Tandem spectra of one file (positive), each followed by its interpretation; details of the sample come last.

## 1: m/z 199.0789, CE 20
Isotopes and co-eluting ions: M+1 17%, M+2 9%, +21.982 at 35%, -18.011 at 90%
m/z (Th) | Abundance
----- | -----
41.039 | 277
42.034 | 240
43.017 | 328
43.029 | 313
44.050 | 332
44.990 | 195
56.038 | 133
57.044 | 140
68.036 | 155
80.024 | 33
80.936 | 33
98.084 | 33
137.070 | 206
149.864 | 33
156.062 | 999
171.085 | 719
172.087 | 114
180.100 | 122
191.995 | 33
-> Ion C7H11N4O3+, likely [M+H]+ of C7H10N4O3; structure open. This scan alone may not settle the call. (p = 0.90). RT 3.7 min.
Annotated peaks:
- 41.039 C3H5+
- 42.034 C2H4N+
- 43.017 C2H3O+
- 44.050 C2H6N+
- 57.044 C2H5N2+
- 171.085 C6H11N4O2+ loss of CO
Candidates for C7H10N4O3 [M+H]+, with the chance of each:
- N-(2-amino-4,6-dimethoxypyrimidin-5-yl)formamide, COc1nc(N)nc(OC)c1NC=O: 0.09
- 6-Amino-5-(N-methylformylamino)-1-methyluracil, CN(C=O)c1c(N)n(C)c(=O)[nH]c1=O: 0.03
- none of these: 0.88

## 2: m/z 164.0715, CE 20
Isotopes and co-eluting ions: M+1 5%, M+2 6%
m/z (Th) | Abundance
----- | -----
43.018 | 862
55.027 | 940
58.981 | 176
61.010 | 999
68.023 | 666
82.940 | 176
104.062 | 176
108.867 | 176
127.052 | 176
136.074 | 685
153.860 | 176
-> Tentative composition C6H14NO2S+. This scan alone may not settle the call. RT 3.7 min.

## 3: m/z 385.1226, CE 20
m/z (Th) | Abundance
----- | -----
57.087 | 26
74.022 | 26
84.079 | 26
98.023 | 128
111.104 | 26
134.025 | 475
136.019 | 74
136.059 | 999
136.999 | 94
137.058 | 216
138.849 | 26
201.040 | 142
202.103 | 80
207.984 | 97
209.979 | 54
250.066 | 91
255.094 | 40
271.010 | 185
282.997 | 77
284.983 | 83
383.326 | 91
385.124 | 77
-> Tentatively S-adenosylhomocysteine, Nc1ncnc2c1ncn2C1OC(CSCCC(N)C(=O)O)C(O)C1O (C14H20N6O5S, [M+H]+). This scan alone may not settle the call. (p = 0.54). RT 3.7 min.
Annotated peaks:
- 98.023 C4H4NO2+
- 136.059 C4H10NO4+
- 250.066 C11H12N3O2S+
- 271.010 C8H7N4O5S+
- 385.124 C14H21N6O5S+ (precursor)
Candidates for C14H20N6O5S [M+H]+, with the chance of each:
- S-adenosylhomocysteine, Nc1ncnc2c1ncn2C1OC(CSCCC(N)C(=O)O)C(O)C1O: 0.54
- none of these: 0.46

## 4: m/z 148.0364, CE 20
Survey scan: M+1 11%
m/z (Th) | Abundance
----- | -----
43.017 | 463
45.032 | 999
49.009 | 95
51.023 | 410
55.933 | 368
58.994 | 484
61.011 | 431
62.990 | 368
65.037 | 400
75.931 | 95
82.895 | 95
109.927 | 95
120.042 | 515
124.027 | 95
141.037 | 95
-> Losses from the precursor: CO to 120.042. By mass alone: 51.023 C4H3+, 45.032 C2H5O+, 43.017 C2H3O+. No formula scored well. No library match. RT 3.7 min.

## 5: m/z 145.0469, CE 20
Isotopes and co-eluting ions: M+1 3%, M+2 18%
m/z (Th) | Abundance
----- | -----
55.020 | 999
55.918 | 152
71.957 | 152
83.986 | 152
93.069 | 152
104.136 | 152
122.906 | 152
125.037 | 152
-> Tentative composition C6H9O4+. This scan alone may not settle the call. Much of the strong signal is not assigned to this ion. RT 3.7 min.

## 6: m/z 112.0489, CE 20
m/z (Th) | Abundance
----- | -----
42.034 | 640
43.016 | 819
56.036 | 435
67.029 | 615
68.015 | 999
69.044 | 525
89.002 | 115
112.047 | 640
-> Losses from the precursor: HNCO to 69.044. By mass alone: 69.044 C3H5N2+, 67.029 C3H3N2+, 43.016 C2H3O+, 42.034 C2H4N+. No formula scored well. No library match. RT 3.7 min.

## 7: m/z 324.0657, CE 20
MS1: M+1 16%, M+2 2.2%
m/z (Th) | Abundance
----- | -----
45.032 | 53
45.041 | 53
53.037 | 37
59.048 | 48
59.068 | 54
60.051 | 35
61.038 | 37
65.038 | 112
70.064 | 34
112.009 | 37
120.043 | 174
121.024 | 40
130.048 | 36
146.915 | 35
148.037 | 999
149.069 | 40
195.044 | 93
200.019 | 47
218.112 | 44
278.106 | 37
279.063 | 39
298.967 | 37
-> Losses from the precursor: C6H8O6 to 148.037. By mass alone: 45.032 C2H5O+. No formula scored well. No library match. RT 3.7 min.

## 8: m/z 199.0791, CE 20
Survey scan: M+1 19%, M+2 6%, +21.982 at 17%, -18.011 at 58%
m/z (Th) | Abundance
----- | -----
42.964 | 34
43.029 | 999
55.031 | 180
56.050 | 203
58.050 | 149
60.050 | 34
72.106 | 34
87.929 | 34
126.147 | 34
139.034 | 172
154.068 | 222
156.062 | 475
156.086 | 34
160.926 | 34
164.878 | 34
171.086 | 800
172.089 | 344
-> Ion C7H11N4O3+, likely [M+H]+ of C7H10N4O3; structure open. This scan alone may not settle the call. (p = 0.90). RT 3.7 min.
Annotated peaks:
- 55.031 C2H3N2+
- 56.050 C3H6N+
- 171.086 C6H11N4O2+ loss of CO
Candidates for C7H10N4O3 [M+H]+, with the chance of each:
- N-(2-amino-4,6-dimethoxypyrimidin-5-yl)formamide, COc1nc(N)nc(OC)c1NC=O: 0.09
- 6-Amino-5-(N-methylformylamino)-1-methyluracil, CN(C=O)c1c(N)n(C)c(=O)[nH]c1=O: 0.03
- none of these: 0.88

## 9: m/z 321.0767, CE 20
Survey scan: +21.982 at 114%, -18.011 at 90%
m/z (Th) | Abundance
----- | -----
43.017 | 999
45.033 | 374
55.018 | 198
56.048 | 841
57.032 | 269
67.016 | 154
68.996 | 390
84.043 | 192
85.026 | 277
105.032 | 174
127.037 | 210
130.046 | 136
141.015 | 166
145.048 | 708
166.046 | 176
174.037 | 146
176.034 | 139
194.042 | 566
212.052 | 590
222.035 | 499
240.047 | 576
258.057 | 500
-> Tentative composition C12H17O10+. This scan alone may not settle the call. (p = 0.87). RT 3.7 min.
Annotated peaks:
- 43.017 C2H3O+
- 45.033 C2H5O+
- 55.018 C3H3O+
- 57.032 C3H5O+
- 67.016 C4H3O+
- 68.996 C3HO2+
- 85.026 C4H5O2+
- 105.032 C7H5O+
- 127.037 C6H7O3+
- 145.048 C6H9O4+

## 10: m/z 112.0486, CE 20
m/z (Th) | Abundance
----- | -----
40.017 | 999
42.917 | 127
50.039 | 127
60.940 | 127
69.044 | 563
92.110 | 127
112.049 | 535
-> Ion C4H6N3O+, likely [M+H]+ of C4H5N3O; structure open. This scan alone may not settle the call. (p = 0.93). RT 3.7 min.
Annotated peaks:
- 40.017 C2H2N+ loss of C2H4N2O
- 69.044 C3H5N2+ loss of HNCO
- 112.049 C4H6N3O+ (precursor)
Candidates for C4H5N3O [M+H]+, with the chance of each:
- Cytosine, N=c1ccnc(O)[nH]1: 0.38
- 1,3-dihydro-1,3,5-triazepin-2-one, O=C1NC=CN=CN1: 0.05
- 4-methanimidoyl-1,3-dihydroimidazol-2-one, N=Cc1c[nH]c(=O)[nH]1: 0.04
- none of these: 0.53

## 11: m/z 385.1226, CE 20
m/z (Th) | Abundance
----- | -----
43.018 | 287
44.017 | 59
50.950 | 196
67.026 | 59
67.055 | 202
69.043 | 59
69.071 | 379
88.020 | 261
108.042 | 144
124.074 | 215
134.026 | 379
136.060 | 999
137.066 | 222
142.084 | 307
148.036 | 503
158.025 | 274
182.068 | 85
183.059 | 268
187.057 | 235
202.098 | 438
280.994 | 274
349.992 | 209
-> [M+H]+ of C14H20N6O5S, probably S-adenosylhomocysteine, Nc1ncnc2c1ncn2C1OC(CSCCC(N)C(=O)O)C(O)C1O. This scan alone may not settle the call. (p = 0.73). RT 3.7 min.
Annotated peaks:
- 43.018 C2H3O+
- 67.055 C5H7+
- 69.043 C3H5N2+
- 69.071 C5H9+
- 88.020 C3H6NS+
- 124.074 C7H10NO+
- 134.026 C4H8NO2S+ from *SCCC(N)C(=O)O
Candidates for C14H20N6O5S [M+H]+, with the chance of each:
- S-adenosylhomocysteine, Nc1ncnc2c1ncn2C1OC(CSCCC(N)C(=O)O)C(O)C1O: 0.73
- C[S+](CC(N)C(=O)[O-])CC1OC(n2cnc3c(N)ncnc32)C(O)C1O: 0.06
- Nc1ncnc2c1N=NC2C1OC(CSCCC(N)C(=O)O)C(O)C1O: 0.04
- NC(CCS)C(=O)Nc1ncnc2c1ncn2C1OC(CO)C(O)C1O: 0.03
- none of these: 0.14

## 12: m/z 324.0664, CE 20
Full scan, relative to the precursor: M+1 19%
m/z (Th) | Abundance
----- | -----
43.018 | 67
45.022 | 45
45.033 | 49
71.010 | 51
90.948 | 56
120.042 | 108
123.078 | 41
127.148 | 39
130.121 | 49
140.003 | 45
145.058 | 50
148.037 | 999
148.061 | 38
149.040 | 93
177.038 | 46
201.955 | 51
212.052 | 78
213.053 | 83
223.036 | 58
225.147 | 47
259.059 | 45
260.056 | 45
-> Losses from the precursor: C6H8O6 to 148.037. By mass alone: 145.058 C5H9N2O3+, 43.018 C2H3O+. No formula scored well. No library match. RT 3.7 min.

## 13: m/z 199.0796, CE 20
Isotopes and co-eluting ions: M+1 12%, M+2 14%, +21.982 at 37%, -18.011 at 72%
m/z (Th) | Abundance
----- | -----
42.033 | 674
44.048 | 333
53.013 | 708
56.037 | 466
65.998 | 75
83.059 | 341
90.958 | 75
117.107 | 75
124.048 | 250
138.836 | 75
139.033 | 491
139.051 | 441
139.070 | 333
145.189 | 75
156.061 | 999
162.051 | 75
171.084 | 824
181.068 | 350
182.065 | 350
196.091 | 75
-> Composition C7H11N4O3+; not identified further. This scan alone may not settle the call. RT 3.8 min.

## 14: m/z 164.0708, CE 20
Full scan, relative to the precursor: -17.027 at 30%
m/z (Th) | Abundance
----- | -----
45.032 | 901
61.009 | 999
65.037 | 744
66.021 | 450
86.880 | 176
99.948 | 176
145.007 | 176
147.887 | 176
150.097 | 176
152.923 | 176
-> Tentative composition C6H14NO2S+. This scan alone may not settle the call. (p = 0.88). RT 3.8 min.
Annotated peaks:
- 45.032 C2H5O+
- 65.037 C5H5+ loss of CH9NO2S

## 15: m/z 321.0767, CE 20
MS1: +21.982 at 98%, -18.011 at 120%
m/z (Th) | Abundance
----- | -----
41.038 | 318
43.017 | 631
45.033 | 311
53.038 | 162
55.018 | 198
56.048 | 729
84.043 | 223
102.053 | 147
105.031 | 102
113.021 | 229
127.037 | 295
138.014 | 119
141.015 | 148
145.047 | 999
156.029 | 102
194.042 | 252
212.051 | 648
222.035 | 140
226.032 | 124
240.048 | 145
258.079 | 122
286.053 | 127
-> Tentative composition C12H17O10+. This scan alone may not settle the call. (p = 0.87). RT 3.8 min.
Annotated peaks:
- 41.038 C3H5+
- 43.017 C2H3O+
- 45.033 C2H5O+
- 53.038 C4H5+
- 55.018 C3H3O+
- 127.037 C6H7O3+
- 145.047 C6H9O4+

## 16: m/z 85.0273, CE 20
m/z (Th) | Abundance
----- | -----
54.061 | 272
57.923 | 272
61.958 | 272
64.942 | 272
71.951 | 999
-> Tentative composition C4H5O2+. This scan alone may not settle the call. Much of the strong signal is not assigned to this ion. RT 3.8 min.

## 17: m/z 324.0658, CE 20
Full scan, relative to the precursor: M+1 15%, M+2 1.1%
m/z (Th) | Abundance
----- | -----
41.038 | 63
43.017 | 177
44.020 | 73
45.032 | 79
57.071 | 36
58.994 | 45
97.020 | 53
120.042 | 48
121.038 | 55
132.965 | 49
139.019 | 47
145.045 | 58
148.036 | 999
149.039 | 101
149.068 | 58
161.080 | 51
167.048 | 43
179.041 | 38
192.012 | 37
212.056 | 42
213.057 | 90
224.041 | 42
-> Losses from the precursor: C6H8O6 to 148.036. By mass alone: 45.032 C2H5O+, 43.017 C2H3O+, 41.038 C3H5+. No formula scored well. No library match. RT 3.8 min.

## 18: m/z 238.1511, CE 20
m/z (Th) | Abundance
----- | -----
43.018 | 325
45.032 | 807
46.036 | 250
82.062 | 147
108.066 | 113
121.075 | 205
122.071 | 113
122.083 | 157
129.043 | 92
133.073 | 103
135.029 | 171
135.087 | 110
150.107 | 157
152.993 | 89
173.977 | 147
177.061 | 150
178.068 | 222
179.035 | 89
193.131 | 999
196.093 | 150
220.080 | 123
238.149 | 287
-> Tentative composition C12H20N3O2+. This scan alone may not settle the call. (p = 0.75). RT 3.8 min.
Annotated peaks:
- 43.018 C2H3O+
- 45.032 C2H5O+
- 121.075 C7H9N2+
- 122.071 C6H8N3+
- 129.043 C8H5N2+
- 193.131 C11H17N2O+ loss of CH3NO

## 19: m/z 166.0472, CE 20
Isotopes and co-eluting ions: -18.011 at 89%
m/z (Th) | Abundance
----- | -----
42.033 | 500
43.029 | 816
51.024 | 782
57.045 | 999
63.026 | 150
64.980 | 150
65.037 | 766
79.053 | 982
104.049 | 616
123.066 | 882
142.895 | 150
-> Ion C8H8NO3+, likely [M+H]+ of C8H7NO3; structure open. This scan alone may not settle the call. (p = 0.83). RT 3.8 min.
Annotated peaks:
- 42.033 C2H4N+
- 51.024 C4H3+
- 65.037 C5H5+
- 79.053 C6H7+ loss of C2HNO3
- 104.049 C7H6N+ loss of CH2O3
Candidates, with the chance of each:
- 4-Pyridoxolactone, Cc1ncc2c(c1O)C(=O)OC2 as [M+H]+: 0.34
- Phthalic anhydride, O=C1OC(=O)c2ccccc21 as [M+NH4]+: 0.04
- none of these: 0.62

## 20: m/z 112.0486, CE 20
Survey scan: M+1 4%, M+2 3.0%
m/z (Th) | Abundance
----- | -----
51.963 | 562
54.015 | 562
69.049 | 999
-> Composition C4H6N3O+; not identified further. This scan alone may not settle the call. Much of the strong signal is not assigned to this ion. RT 3.8 min.

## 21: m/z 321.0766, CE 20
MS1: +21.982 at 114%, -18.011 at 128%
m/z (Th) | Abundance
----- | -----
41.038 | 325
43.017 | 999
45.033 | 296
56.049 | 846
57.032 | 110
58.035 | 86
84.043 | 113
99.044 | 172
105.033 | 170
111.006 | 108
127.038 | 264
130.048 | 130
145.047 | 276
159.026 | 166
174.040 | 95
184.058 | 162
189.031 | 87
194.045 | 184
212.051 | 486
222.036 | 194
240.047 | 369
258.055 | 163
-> Tentative composition C12H17O10+. This scan alone may not settle the call. (p = 0.88). RT 3.8 min.
Annotated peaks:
- 41.038 C3H5+
- 43.017 C2H3O+
- 45.033 C2H5O+
- 57.032 C3H5O+
- 99.044 C5H7O2+
- 105.033 C7H5O+
- 111.006 C5H3O3+
- 127.038 C6H7O3+
- 145.047 C6H9O4+
- 159.026 C6H7O5+

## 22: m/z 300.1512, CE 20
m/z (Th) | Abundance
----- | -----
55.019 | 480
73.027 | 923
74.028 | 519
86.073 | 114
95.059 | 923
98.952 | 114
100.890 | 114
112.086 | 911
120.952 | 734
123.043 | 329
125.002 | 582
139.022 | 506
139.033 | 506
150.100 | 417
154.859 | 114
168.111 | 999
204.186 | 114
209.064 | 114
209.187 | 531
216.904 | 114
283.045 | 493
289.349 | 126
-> Ion C13H22N3O5+, likely [M+H]+ of C13H21N3O5; structure open. This scan alone may not settle the call. (p = 0.77). RT 3.8 min.
Annotated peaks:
- 55.019 C3H3O+
- 73.027 C3H5O2+
- 95.059 C5H7N2+
- 112.086 C5H10N3+
- 123.043 C7H7O2+
- 139.033 C2H7N2O5+
- 150.100 C8H12N3+
- 168.111 C8H14N3O+
Candidates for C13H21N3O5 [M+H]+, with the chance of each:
- CCC(=O)NCCc1cn(C2OC(CO)C(O)C2O)cn1: 0.30
- none of these: 0.70

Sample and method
Organism or sample type: Homo sapiens
Mass spectrometer: Bruker TIMS tof MS
Material: urine
Extract: untreated raw urine
Run details: factor: Metabolite peak Area; chromatography: Reversed phase; Bruker Intensity Solo 1.8 C18-2 (2.1 × 100 mm 1.8 μm 90 Å)
Study: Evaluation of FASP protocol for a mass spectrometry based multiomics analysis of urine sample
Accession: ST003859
